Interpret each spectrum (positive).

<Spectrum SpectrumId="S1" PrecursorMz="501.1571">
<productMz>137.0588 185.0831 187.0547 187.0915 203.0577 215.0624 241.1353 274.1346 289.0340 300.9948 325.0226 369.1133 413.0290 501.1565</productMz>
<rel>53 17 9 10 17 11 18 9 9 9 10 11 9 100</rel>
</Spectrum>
Tentative composition C20H30NaO13+. A better scan would help confirm this. Elutes at 130 s.

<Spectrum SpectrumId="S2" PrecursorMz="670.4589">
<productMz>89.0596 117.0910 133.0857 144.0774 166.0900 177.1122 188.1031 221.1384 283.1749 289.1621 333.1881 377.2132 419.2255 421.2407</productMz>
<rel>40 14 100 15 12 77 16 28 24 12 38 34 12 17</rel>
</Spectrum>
Low-mass fragments fit 89.0596 C4H9O2+. Commonly read as 89.0596 (polyethylene glycol unit), though other structures fit. No confident formula. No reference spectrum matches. Elutes at 451 s.

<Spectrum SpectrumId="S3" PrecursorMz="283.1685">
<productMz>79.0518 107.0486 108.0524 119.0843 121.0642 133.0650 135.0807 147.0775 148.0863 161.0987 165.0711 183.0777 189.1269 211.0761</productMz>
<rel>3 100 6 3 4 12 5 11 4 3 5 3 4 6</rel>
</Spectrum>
Composition C19H23O2+; not identified further. A better scan would help confirm this. Estimated probability 0.91. Elutes at 217 s.
Fragment ions: 211.0761: C14H11O2+; 189.1269: C13H17O+; 135.0807: C9H11O+; 133.0650: C9H9O+; 107.0486: C7H7O+

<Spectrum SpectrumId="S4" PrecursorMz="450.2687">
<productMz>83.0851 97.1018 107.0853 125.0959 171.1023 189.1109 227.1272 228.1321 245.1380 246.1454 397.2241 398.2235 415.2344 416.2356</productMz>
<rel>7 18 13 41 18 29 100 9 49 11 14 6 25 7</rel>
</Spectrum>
Tentative composition C21H40NO9+. Elutes at 261 s.
Fragment ions: 415.2344: C21H35O8+; 397.2241: C21H33O7+; 245.1380: C12H21O5+; 227.1272: C12H19O4+; 171.1023: C9H15O3+; 125.0959: C8H13O+; 107.0853: C8H11+; 97.1018: C7H13+; 83.0851: C6H11+

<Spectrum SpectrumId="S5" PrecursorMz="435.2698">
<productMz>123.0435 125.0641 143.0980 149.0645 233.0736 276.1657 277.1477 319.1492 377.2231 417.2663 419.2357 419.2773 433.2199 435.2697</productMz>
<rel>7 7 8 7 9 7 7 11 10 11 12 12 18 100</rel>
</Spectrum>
No confident formula. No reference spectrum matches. Elutes at 241 s.

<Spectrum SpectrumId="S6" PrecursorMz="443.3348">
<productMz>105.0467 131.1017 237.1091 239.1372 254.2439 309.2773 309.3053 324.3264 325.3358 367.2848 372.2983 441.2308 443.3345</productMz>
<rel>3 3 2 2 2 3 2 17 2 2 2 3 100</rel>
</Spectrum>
Tentative composition C23H48NaO6+. This ion alone may not settle the call. Elutes at 412 s.

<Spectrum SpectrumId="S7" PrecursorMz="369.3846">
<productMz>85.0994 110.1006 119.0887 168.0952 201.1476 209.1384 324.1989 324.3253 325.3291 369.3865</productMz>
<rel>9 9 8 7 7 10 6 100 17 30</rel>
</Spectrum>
[M+H]+ of C23H48N2O; probably Stearamidopropyl dimethylamine, CCCCCCCCCCCCCCCCCC(=O)NCCCN(C)C or a near isomer. A better scan would help confirm this. Estimated probability 0.76. Elutes at 413 s.
Fragment ions: 369.3865: precursor; 324.3253: C21H42NO+
Structure candidates for C23H48N2O [M+H]+, most likely first: Stearamidopropyl dimethylamine, CCCCCCCCCCCCCCCCCC(=O)NCCCN(C)C, p=76%; other, p=24%

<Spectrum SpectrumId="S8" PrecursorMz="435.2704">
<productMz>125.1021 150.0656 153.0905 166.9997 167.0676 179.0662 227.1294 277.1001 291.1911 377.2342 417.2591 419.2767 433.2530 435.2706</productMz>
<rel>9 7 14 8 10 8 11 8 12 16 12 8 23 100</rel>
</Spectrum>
Losses from the precursor: H2O to 417.2591. No confident formula. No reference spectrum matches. Elutes at 251 s.

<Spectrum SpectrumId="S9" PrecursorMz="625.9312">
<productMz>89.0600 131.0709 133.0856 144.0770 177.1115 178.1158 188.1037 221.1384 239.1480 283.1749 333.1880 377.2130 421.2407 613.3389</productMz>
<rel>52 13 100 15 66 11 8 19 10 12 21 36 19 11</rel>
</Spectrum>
Low-mass fragments fit 131.0709 C6H11O3+, 89.0600 C4H9O2+. Commonly read as 89.0600 (polyethylene glycol unit), though other structures fit. No confident formula. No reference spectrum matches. Elutes at 452 s.

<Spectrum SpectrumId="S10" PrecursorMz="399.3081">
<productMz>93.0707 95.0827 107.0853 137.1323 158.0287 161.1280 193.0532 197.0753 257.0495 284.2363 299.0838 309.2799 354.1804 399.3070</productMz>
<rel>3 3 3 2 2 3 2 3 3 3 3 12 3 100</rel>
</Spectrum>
Low-mass fragments fit 137.1323 C10H17+, 107.0853 C8H11+, 93.0707 C7H9+. No confident formula. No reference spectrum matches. Elutes at 400 s.

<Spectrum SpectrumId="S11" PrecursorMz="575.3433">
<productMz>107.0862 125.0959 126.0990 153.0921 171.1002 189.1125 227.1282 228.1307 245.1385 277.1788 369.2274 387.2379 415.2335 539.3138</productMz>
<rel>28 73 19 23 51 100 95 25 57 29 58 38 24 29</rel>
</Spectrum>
Tentative composition C29H51O11+. Elutes at 309 s.
Fragment ions: 415.2335: C21H35O8+; 387.2379: C20H35O7+; 369.2274: C20H33O6+; 277.1788: C17H25O3+; 245.1385: C12H21O5+; 227.1282: C12H19O4+; 189.1125: C9H17O4+; 125.0959: C8H13O+; 107.0862: C8H11+

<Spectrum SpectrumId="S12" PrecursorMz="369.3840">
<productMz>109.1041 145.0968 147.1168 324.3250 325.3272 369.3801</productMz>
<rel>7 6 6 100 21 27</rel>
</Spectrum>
[M+H]+ of C23H48N2O; probably Stearamidopropyl dimethylamine, CCCCCCCCCCCCCCCCCC(=O)NCCCN(C)C or a near isomer. Estimated probability 0.71. Elutes at 420 s.
Fragment ions: 369.3801: precursor; 324.3250: C21H42NO+; 147.1168: C11H15+
Structure candidates for C23H48N2O [M+H]+, most likely first: Stearamidopropyl dimethylamine, CCCCCCCCCCCCCCCCCC(=O)NCCCN(C)C, p=71%; N-[3-(dimethylamino)propyl]-16-methylheptadecanamide, CC(C)CCCCCCCCCCCCCCC(=O)NCCCN(C)C, p=6%; other, p=23%

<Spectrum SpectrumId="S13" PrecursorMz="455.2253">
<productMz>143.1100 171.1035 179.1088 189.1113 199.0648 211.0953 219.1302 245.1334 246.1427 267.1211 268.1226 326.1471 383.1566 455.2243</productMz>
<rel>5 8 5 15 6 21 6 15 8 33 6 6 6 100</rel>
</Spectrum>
Tentative composition C21H36NaO9+. Estimated probability 0.57. Elutes at 258 s.
Fragment ions: 455.2243: precursor; 245.1334: C19H17+; 189.1113: C9H17O4+

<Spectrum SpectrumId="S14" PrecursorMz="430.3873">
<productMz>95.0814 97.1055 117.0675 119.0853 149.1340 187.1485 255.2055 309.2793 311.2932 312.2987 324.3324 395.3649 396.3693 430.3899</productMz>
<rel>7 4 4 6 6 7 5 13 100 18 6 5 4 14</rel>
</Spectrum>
Tentative composition C25H52NO4+. A better scan would help confirm this. Estimated probability 0.68. Elutes at 409 s.
Fragment ions: 430.3899: precursor; 311.2932: C20H39O2+; 187.1485: C14H19+; 119.0853: C9H11+

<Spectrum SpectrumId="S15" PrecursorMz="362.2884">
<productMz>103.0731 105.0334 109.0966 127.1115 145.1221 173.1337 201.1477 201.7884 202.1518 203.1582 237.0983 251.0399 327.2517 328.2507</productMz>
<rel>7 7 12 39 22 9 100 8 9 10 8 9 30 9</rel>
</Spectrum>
Losses from the precursor: H2O + NH3 to 327.2517. Low-mass fragments fit 173.1337 C13H17+. Candidate ion formulas, none certain: C19H40NO5+ (45% of fragment height). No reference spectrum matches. Elutes at 413 s.

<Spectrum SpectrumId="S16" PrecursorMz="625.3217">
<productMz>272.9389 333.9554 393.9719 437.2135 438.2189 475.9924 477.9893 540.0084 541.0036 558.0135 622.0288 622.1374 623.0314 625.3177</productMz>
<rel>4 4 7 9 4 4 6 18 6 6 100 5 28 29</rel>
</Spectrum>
Tentative composition C30H50NaO12+. A better scan would help confirm this. Much of the strong signal is not assigned to this ion. Elutes at 319 s.

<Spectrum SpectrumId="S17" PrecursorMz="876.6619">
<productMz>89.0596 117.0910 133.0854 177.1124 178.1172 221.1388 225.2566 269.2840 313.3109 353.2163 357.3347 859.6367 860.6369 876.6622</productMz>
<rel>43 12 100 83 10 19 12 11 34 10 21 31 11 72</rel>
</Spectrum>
Tentatively CCCCCCCCCCCCCCCCOCCOCCOCCOCCOCCOCCOCCOCCOCCOCCOCCOCCOCCOCCO or a related isomer (C44H90O15, [M+NH4]+). Estimated probability 0.51. Elutes at 462 s.
Fragment ions: 876.6622: precursor; 859.6367: C44H91O15+; 357.3347: C22H45O3+; 353.2163: C16H33O8+; 313.3109: C20H41O2+; 269.2840: C18H37O+; 225.2566: C16H33+; 221.1388: C10H21O5+; 177.1124: C8H17O4+; 133.0854: C6H13O3+; 117.0910: C6H13O2+; 89.0596: C4H9O2+
Structure candidates for C44H90O15 [M+NH4]+, most likely first: CCCCCCCCCCCCCCCCOCCOCCOCCOCCOCCOCCOCCOCCOCCOCCOCCOCCOCCOCCO, p=33%; other, p=67%

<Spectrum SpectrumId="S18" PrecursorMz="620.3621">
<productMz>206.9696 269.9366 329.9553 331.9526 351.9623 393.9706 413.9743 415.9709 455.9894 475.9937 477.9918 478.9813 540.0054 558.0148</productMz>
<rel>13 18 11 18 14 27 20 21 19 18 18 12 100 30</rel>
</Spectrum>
Composition C30H54NO12+; not identified further. A better scan would help confirm this. Much of the strong signal is not assigned to this ion. Elutes at 327 s.

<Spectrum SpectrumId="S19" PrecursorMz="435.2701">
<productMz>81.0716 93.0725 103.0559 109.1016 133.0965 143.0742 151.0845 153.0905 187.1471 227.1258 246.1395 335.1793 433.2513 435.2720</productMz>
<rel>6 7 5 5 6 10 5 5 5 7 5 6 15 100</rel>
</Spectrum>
Low-mass fragments fit 133.0965 C5H13N2O2+, 109.1016 C8H13+. No confident formula. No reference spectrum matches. Elutes at 269 s.

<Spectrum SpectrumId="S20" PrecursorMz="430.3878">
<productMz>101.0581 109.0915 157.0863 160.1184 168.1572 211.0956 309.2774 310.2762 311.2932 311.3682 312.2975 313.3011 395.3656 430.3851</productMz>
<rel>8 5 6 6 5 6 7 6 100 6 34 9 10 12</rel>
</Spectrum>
Tentative composition C25H52NO4+. Estimated probability 0.54. Elutes at 412 s.
Fragment ions: 430.3851: precursor; 311.3682: C22H47+; 311.2932: C20H39O2+; 157.0863: C8H13O3+

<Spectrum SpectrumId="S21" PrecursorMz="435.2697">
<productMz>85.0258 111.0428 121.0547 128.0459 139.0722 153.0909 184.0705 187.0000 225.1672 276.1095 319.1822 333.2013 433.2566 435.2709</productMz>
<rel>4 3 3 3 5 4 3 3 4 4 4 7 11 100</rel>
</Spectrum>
No confident formula. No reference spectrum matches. Elutes at 270 s.

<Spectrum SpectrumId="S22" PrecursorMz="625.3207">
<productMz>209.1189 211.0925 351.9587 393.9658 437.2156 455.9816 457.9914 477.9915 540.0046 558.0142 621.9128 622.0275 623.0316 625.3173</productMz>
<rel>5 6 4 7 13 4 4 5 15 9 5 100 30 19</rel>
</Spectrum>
Tentative composition C30H50NaO12+. A better scan would help confirm this. Much of the strong signal is not assigned to this ion. Elutes at 315 s.

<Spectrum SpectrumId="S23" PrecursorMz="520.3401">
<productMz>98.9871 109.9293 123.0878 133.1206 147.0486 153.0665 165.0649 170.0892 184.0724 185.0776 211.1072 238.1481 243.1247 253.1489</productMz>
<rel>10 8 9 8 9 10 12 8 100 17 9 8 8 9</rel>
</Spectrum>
Likely the lipid LPC 18:2 (C26H50NO7P, [M+H]+). Estimated probability 0.71. Elutes at 351 s.
Fragment ions: 184.0724: C5H15NO4P+

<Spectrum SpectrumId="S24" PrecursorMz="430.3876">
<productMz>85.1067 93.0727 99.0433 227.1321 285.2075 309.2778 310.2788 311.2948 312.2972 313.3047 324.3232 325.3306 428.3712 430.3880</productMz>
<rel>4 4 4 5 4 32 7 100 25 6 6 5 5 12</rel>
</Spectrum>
Tentative composition C25H52NO4+. A better scan would help confirm this. Estimated probability 0.69. Elutes at 408 s.
Fragment ions: 430.3880: precursor; 311.2948: C20H39O2+; 99.0433: C5H7O2+
Structure candidates for C25H52NO4 [M]+, most likely first: bis(2-hydroxyethyl)-methyl-(2-octadecanoyloxyethyl)azanium, CCCCCCCCCCCCCCCCCC(=O)OCC[N+](C)(CCO)CCO, p=38%; other, p=62%

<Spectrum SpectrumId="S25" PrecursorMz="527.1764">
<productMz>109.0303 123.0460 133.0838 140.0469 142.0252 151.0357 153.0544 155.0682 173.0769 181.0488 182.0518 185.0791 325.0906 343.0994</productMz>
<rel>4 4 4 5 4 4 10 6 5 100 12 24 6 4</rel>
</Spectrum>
Tentatively COc1cc(C(=O)OCC2OC(Oc3cc(OC)c(OC)c(OC)c3)C(O)C(O)C2O)cc(OC)c1O or a related isomer (C24H30O13, [M+H]+). A better scan would help confirm this. Estimated probability 0.50. Elutes at 194 s.
Fragment ions: 325.0906: C15H17O8+; 181.0488: C9H9O4+; 153.0544: C8H9O3+
Structure candidates for C24H30O13 [M+H]+, most likely first: COc1cc(C(=O)OCC2OC(Oc3cc(OC)c(OC)c(OC)c3)C(O)C(O)C2O)cc(OC)c1O, p=21%; COc1cc(OC)c(OC2OC(COC(=O)c3cc(OC)c(O)c(OC)c3)C(O)C(O)C2O)c(OC)c1 (in silico), p=5%; COc1cc(C(=O)OCC2OC(Oc3c(OC)cc(CO)cc3OC)C(O)C(O)C2O)cc(OC)c1O (in silico), p=5%; other, p=69%

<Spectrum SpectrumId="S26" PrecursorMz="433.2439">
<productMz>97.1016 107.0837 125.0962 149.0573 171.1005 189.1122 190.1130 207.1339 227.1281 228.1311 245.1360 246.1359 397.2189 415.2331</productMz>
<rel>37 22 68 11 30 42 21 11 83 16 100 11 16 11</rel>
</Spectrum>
Tentative composition C21H37O9+. Elutes at 258 s.

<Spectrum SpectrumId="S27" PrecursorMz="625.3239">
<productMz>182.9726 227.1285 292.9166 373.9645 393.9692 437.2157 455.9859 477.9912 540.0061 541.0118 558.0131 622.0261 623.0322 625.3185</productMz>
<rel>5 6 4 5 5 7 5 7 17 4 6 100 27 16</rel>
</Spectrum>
Tentative composition C30H50NaO12+. A better scan would help confirm this. Much of the strong signal is not assigned to this ion. Elutes at 325 s.

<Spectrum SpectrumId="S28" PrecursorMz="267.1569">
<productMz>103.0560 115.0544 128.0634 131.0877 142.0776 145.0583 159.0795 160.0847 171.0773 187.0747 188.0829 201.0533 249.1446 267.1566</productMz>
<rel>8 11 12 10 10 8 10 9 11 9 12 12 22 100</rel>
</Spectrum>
Tentative composition C13H24NaO4+. A better scan would help confirm this. Elutes at 173 s.

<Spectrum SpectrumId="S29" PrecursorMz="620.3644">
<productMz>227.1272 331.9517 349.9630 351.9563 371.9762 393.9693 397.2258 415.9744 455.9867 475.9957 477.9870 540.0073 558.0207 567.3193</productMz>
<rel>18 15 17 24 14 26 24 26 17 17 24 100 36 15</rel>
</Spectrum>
Composition C30H54NO12+; not identified further. A better scan would help confirm this. Much of the strong signal is not assigned to this ion. Elutes at 319 s.

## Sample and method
Species: Homo sapiens
Mass spectrometer: maXis
Preparation in this study: Skin sampled with 50% ethanol-soaked cotton swabs, extracted with 100% methanol, internal standards sulfamethizole and sulfachloropyridazine; reverse-phase C18 LC-MS, ESI positive, maXis Impact HD.
Method: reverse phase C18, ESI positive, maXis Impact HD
Treatment: immunosuppressant therapy after organ transplant
Side: Left
Time: clinic visit
Clinical group: transplant recipients, chronic illness
Extract: methanol 100%
Material: hand skin swab
Project: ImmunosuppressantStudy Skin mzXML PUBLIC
